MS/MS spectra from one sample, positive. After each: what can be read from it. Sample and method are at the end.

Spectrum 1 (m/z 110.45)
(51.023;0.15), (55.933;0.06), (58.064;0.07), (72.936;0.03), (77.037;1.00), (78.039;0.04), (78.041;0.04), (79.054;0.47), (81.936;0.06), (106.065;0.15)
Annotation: Unassigned. Retention time: 16.2 min.

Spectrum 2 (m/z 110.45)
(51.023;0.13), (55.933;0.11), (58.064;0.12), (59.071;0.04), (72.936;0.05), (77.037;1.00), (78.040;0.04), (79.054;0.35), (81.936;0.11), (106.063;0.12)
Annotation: No confident match or formula. Retention time: 16.2 min.

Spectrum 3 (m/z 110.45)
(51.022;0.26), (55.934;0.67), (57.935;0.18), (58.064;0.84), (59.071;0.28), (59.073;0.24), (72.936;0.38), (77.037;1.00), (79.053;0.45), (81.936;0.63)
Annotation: Unassigned. Retention time: 16.2 min.

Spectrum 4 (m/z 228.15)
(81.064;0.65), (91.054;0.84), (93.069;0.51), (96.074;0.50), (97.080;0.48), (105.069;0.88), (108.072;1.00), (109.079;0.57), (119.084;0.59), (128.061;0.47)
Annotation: Not annotated. Retention time: 16.2 min.

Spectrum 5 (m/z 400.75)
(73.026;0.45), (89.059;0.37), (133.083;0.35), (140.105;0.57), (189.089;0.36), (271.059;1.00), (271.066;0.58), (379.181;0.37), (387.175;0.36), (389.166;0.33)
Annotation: Fragments with one fitting formula: 89.059 C4H9O2+. Retention time: 16.2 min.

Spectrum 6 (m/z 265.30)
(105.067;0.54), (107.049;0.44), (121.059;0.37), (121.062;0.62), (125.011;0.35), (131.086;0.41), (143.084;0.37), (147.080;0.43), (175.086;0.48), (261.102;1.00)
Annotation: No confident match or formula. Retention time: 16.2 min.

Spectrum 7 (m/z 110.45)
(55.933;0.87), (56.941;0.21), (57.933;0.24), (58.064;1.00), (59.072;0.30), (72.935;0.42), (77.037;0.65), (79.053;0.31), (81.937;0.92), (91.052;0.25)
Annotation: No confident match or formula. Retention time: 16.2 min.

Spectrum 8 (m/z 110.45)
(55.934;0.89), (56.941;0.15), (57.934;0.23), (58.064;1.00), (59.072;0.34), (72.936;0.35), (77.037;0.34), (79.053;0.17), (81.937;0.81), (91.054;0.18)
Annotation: Unknown. Retention time: 16.2 min.

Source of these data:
Organism listed for the study: Water
Study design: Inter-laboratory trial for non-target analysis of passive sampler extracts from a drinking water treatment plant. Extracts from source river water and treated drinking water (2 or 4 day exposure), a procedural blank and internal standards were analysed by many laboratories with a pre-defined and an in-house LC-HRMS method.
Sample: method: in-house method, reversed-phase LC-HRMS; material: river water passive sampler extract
Keywords: Network
